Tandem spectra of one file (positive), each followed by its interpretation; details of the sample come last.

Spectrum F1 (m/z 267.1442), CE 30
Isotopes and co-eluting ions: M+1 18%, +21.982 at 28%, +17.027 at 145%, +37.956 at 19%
m/z 61.0288 (I 5) "C2H5O2+" / m/z 69.0336 (I 7) "C4H5O+" / m/z 69.0700 (I 26) "C5H9+" / m/z 85.0285 (I 71) "C4H5O2+" / m/z 87.0805 (I 27) "C5H11O+" / m/z 91.0391 (I 4) "C3H7O3+" / m/z 97.0285 (I 14) "C5H5O2+" / m/z 105.0335 (I 10) "C7H5O+" / m/z 109.0287 (I 7) "C6H5O2+" / m/z 127.0390 (I 19) "C6H7O3+" / m/z 145.0497 (I 20) "C6H9O4+" / m/z 150.0551 (I 100) / m/z 207.0652 (I 4)
Likely formula C11H22O7 ([M+H]+, ion C11H23O7+). Observed at 4.9 min.

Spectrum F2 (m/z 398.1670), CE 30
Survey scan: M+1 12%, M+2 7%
m/z 55.0546 (I 10) "C4H7+" / m/z 58.0654 (I 6) "C3H8N+" / m/z 61.0109 (I 5) "C2H5S+" / m/z 67.0543 (I 7) "C5H7+" / m/z 69.0336 (I 6) "C4H5O+" / m/z 69.0700 (I 28) "C5H9+" / m/z 70.0652 (I 4) "C4H8N+" / m/z 79.0543 (I 20) "C6H7+" / m/z 80.9828 (I 6) / m/z 81.0700 (I 13) "C6H9+" / m/z 82.0651 (I 21) "C5H8N+" / m/z 85.0285 (I 30) "C4H5O2+" / m/z 87.0264 (I 5) "C4H7S+" / m/z 93.0700 (I 51) "C7H9+" / m/z 95.0855 (I 14) "C7H11+" / m/z 96.0809 (I 22) "C6H10N+" / m/z 97.0284 (I 8) "C5H5O2+" / m/z 110.0969 (I 5) "C7H12N+" / m/z 121.1011 (I 22) "C9H13+" / m/z 127.0392 (I 10) "C6H7O3+" / m/z 138.1279 (I 100) "C9H16N+" / m/z 143.0888 (I 5) "C8H15S+" / m/z 145.0493 (I 9) "C6H9O4+" / m/z 155.0890 (I 16) "C9H15S+" / m/z 170.0999 (I 12) "C9H16NS+" / m/z 215.1439 (I 8) "C15H19O+" / m/z 218.1032 (I 8) "C10H20NS2+" / m/z 236.1137 (I 65) "C10H22NOS2+"
[M+H]+ of C16H31NO6S2; a weak lead is 8-methylthiooctylglucosinolate, CSCCCCCCCCC(=NO)SC1OC(CO)C(O)C(O)C1O or something close to it. Likely class: Organooxygen compounds. Observed at 4.9 min.
Structure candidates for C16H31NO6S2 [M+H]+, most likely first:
- 8-methylthiooctylglucosinolate, CSCCCCCCCCC(=NO)SC1OC(CO)C(O)C(O)C1O (32%)
- other (68%)

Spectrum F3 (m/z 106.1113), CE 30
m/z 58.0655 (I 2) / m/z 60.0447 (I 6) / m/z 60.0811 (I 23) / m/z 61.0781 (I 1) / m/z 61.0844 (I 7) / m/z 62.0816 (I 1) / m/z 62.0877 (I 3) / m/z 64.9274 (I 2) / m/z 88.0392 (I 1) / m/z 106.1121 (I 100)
Fragments with one fitting formula: 60.0811 C3H10N+. No confident formula. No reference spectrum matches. Observed at 5.0 min.

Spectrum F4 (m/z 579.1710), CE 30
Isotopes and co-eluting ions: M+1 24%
m/z 57.0702 (I 18) "C4H9+" / m/z 67.0545 (I 5) "C5H7+" / m/z 71.0493 (I 16) "C4H7O+" / m/z 71.0857 (I 16) "C5H11+" / m/z 81.0700 (I 8) "C6H9+" / m/z 83.0855 (I 8) "C6H11+" / m/z 85.0285 (I 20) "C4H5O2+" / m/z 85.1013 (I 10) "C6H13+" / m/z 95.0856 (I 12) "C7H11+" / m/z 97.1015 (I 6) "C7H13+" / m/z 109.1013 (I 7) "C8H13+" / m/z 129.0550 (I 5) "C6H9O3+" / m/z 253.2528 (I 5) / m/z 287.0553 (I 100) "C15H11O6+" / m/z 433.1136 (I 13) "C21H21O10+"
[M+H]+ of C27H30O14; a weak lead is Kaempferitrin, CC1OC(Oc2cc(O)c3c(=O)c(OC4OC(C)C(O)C(O)C4O)c(-c4ccc(O)cc4)oc3c2)C(O)C(O)C1O or something close to it. Likely class: Flavonoids. Observed at 5.0 min.
Structure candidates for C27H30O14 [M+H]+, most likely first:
- Kaempferitrin, CC1OC(Oc2cc(O)c3c(=O)c(OC4OC(C)C(O)C(O)C4O)c(-c4ccc(O)cc4)oc3c2)C(O)C(O)C1O (58%)
- other (42%)

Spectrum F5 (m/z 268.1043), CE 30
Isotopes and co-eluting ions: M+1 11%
m/z 136.0619 (I 100) "C5H6N5+ protonated adenine" / m/z 268.1045 (I 29) "precursor"
Likely Adenosine, Nc1ncnc2c1ncn2C1OC(CO)C(O)C1O (C10H13N5O4, [M+H]+). Observed at 4.9 min.
Structure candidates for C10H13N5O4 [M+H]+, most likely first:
- Adenosine, Nc1ncnc2c1ncn2C1OC(CO)C(O)C1O (81%)
- other (19%)

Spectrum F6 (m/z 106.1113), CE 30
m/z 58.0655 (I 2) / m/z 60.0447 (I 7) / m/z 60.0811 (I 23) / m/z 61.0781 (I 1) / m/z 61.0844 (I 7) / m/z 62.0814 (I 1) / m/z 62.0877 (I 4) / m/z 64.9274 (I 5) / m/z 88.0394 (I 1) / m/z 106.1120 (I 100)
Fragments with one fitting formula: 60.0811 C3H10N+. No confident formula. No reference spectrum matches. Observed at 4.8 min.

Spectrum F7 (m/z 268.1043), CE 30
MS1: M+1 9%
m/z 136.0619 (I 100) "C5H6N5+ protonated adenine" / m/z 268.1043 (I 24) "precursor"
Likely Adenosine, Nc1ncnc2c1ncn2C1OC(CO)C(O)C1O (C10H13N5O4, [M+H]+). Observed at 4.9 min.
Structure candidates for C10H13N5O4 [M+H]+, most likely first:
- Adenosine, Nc1ncnc2c1ncn2C1OC(CO)C(O)C1O (78%)
- other (22%)

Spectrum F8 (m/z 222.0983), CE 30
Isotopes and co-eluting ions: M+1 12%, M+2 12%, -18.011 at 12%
m/z 55.0546 (I 63) "C4H7+" / m/z 56.0497 (I 5) "C3H6N+" / m/z 58.0654 (I 13) "C3H8N+" / m/z 61.0109 (I 18) "C2H5S+" / m/z 67.0544 (I 19) "C5H7+" / m/z 69.0700 (I 11) "C5H9+" / m/z 70.0651 (I 4) "C4H8N+" / m/z 79.0543 (I 100) "C6H7+" / m/z 80.9829 (I 13) "CH5S2+" / m/z 81.0699 (I 33) "C6H9+" / m/z 82.0652 (I 41) "C5H8N+" / m/z 83.0727 (I 5) / m/z 83.0856 (I 18) "C6H11+" / m/z 87.0264 (I 6) "C4H7S+" / m/z 91.0541 (I 5) "C7H7+" / m/z 95.0857 (I 8) "C7H11+" / m/z 96.0808 (I 8) "C6H10N+" / m/z 97.1014 (I 15) "C7H13+" / m/z 105.0700 (I 8) "C8H9+" / m/z 107.0856 (I 56) "C8H11+" / m/z 122.0963 (I 4) "C8H12N+" / m/z 123.1041 (I 8) / m/z 124.1122 (I 73) "C8H14N+" / m/z 129.0729 (I 4) "C7H13S+" / m/z 141.0733 (I 32) "C8H13S+" / m/z 156.0845 (I 9) "C8H14NS+" / m/z 174.0947 (I 5) "C8H16NOS+" / m/z 222.0971 (I 5) "precursor"
Tentative composition C9H20NOS2+. Observed at 4.8 min.
Structure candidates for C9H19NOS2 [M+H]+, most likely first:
- N-hydroxy-8-methylsulfanyloctanethioamide, CSCCCCCCCC(S)=NO (in silico) (12%)
- other (88%)

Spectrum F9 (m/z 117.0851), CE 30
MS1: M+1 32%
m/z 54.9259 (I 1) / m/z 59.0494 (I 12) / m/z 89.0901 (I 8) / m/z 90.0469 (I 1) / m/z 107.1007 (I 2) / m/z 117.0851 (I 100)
Precursor loses CO to 89.0901. No confident formula. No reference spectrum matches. Observed at 5.0 min.

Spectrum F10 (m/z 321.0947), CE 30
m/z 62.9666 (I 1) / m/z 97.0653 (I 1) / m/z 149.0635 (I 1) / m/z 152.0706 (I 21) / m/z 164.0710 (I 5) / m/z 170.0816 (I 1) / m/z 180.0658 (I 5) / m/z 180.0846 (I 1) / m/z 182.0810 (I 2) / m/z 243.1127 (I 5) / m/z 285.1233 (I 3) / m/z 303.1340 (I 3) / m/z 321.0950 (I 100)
Composition C11H22KO8+; not identified further. Another ion of the same compound would help confirm this. Observed at 4.8 min.

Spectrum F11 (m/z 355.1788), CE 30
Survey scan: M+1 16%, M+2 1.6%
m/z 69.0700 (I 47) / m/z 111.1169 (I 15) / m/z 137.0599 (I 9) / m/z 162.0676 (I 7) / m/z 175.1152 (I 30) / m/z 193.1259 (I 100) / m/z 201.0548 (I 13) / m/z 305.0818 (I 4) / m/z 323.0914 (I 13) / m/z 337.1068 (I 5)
Tentative composition C14H28NO9+. The selected precursor is its M+1 isotope peak. Observed at 5.0 min.

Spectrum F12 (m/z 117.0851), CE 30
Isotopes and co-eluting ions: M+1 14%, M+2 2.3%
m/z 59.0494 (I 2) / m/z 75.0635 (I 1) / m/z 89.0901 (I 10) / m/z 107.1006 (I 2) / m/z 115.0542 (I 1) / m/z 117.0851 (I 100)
Precursor loses CO to 89.0901. No confident formula. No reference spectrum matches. Observed at 4.9 min.

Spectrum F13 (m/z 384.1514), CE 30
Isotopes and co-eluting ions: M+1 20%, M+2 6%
m/z 55.0546 (I 18) "C4H7+" / m/z 58.0655 (I 9) "C3H8N+" / m/z 61.0110 (I 6) "C2H5S+" / m/z 67.0546 (I 9) "C5H7+" / m/z 69.0336 (I 5) "C4H5O+" / m/z 79.0543 (I 49) "C6H7+" / m/z 80.9829 (I 8) / m/z 81.0700 (I 15) "C6H9+" / m/z 82.0652 (I 21) "C5H8N+" / m/z 83.0857 (I 9) "C6H11+" / m/z 85.0285 (I 28) "C4H5O2+" / m/z 97.0285 (I 7) "C5H5O2+" / m/z 97.1013 (I 8) "C7H13+" / m/z 107.0856 (I 34) "C8H11+" / m/z 124.1122 (I 100) "C8H14N+" / m/z 127.0392 (I 8) "C6H7O3+" / m/z 141.0736 (I 14) "C8H13S+" / m/z 145.0495 (I 8) "C6H9O4+" / m/z 148.0606 (I 5) "C5H10NO4+" / m/z 156.0841 (I 8) "C8H14NS+" / m/z 204.0875 (I 8) "C9H18NS2+" / m/z 222.0764 (I 7) / m/z 222.0983 (I 57) "C9H20NOS2+"
[M+H]+ of C15H29NO6S2; best candidate, uncertain: CSCCCCCCCC(=NO)SC1OC(CO)C(O)C(O)C1O. Observed at 4.8 min.
Structure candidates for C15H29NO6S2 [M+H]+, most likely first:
- CSCCCCCCCC(=NO)SC1OC(CO)C(O)C(O)C1O (50%)
- other (50%)

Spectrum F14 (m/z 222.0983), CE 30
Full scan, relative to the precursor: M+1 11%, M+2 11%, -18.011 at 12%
m/z 55.0546 (I 58) "C4H7+" / m/z 56.0499 (I 5) "C3H6N+" / m/z 58.0655 (I 17) "C3H8N+" / m/z 61.0109 (I 16) "C2H5S+" / m/z 67.0545 (I 21) "C5H7+" / m/z 69.0701 (I 9) "C5H9+" / m/z 70.0653 (I 4) "C4H8N+" / m/z 79.0543 (I 100) "C6H7+" / m/z 80.9828 (I 13) "CH5S2+" / m/z 81.0700 (I 33) "C6H9+" / m/z 82.0652 (I 41) "C5H8N+" / m/z 83.0730 (I 4) / m/z 83.0856 (I 20) "C6H11+" / m/z 87.0265 (I 4) "C4H7S+" / m/z 91.0543 (I 6) "C7H7+" / m/z 95.0855 (I 7) "C7H11+" / m/z 96.0809 (I 9) "C6H10N+" / m/z 97.1012 (I 13) "C7H13+" / m/z 105.0701 (I 9) "C8H9+" / m/z 107.0856 (I 54) "C8H11+" / m/z 109.0650 (I 4) "C7H9O+" / m/z 123.1043 (I 9) / m/z 124.1123 (I 73) "C8H14N+" / m/z 129.0736 (I 5) "C7H13S+" / m/z 141.0735 (I 36) "C8H13S+" / m/z 155.0887 (I 4) "C9H15S+" / m/z 156.0844 (I 8) "C8H14NS+" / m/z 174.0952 (I 5) "C8H16NOS+" / m/z 222.0977 (I 7) "precursor"
Tentative composition C9H20NOS2+. Observed at 4.9 min.
Structure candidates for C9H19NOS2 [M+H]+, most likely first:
- N-hydroxy-8-methylsulfanyloctanethioamide, CSCCCCCCCC(S)=NO (in silico) (12%)
- other (88%)

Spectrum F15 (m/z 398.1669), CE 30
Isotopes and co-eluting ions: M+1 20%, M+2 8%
m/z 55.0546 (I 10) "C4H7+" / m/z 56.0498 (I 5) "C3H6N+" / m/z 58.0654 (I 5) "C3H8N+" / m/z 61.0109 (I 5) "C2H5S+" / m/z 67.0544 (I 9) "C5H7+" / m/z 69.0700 (I 31) "C5H9+" / m/z 70.0652 (I 5) "C4H8N+" / m/z 72.0808 (I 5) "C4H10N+" / m/z 79.0543 (I 17) "C6H7+" / m/z 80.9826 (I 5) / m/z 81.0699 (I 13) "C6H9+" / m/z 82.0652 (I 23) "C5H8N+" / m/z 84.0808 (I 5) "C5H10N+" / m/z 85.0285 (I 37) "C4H5O2+" / m/z 87.0264 (I 4) "C4H7S+" / m/z 93.0700 (I 63) "C7H9+" / m/z 95.0857 (I 18) "C7H11+" / m/z 96.0808 (I 21) "C6H10N+" / m/z 97.0285 (I 7) "C5H5O2+" / m/z 97.1012 (I 4) "C7H13+" / m/z 110.0964 (I 4) "C7H12N+" / m/z 114.0373 (I 4) "C5H8NS+" / m/z 115.0753 (I 4) "C6H11O2+" / m/z 121.1014 (I 25) "C9H13+" / m/z 127.0390 (I 8) "C6H7O3+" / m/z 137.1197 (I 4) / m/z 138.1279 (I 100) "C9H16N+" / m/z 143.0891 (I 6) "C8H15S+" / m/z 145.0495 (I 10) "C6H9O4+" / m/z 155.0890 (I 13) "C9H15S+" / m/z 170.0997 (I 12) "C9H16NS+" / m/z 218.1035 (I 9) "C10H20NS2+" / m/z 236.1140 (I 64) "C10H22NOS2+"
[M+H]+ of C16H31NO6S2; a weak lead is 8-methylthiooctylglucosinolate, CSCCCCCCCCC(=NO)SC1OC(CO)C(O)C(O)C1O or something close to it. Likely class: Organooxygen compounds. Observed at 5.0 min.
Structure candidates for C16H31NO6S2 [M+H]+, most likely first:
- 8-methylthiooctylglucosinolate, CSCCCCCCCCC(=NO)SC1OC(CO)C(O)C(O)C1O (32%)
- other (68%)

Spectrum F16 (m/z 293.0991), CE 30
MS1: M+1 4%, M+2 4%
m/z 70.0652 (I 28) "C4H8N+" / m/z 114.0373 (I 20) "C5H8NS+" / m/z 116.0707 (I 100) "C5H10NO2+" / m/z 178.0356 (I 14) "C6H12NOS2+" / m/z 229.1007 (I 24) "C10H17N2O2S+" / m/z 293.0995 (I 6) "precursor"
Likely formula C11H20N2O3S2 ([M+H]+, ion C11H21N2O3S2+). Likely class: Carboxylic acids and derivatives. Observed at 4.8 min.

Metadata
Species: Arabidopsis thaliana
Mass spectrometer: Thermo Q Exactive HF hybrid Orbitrap
Method: HILIC amide, positive mode
Material: plant tissue
Project: Arabidopsis Nit1 knockout metabolomics
Accession: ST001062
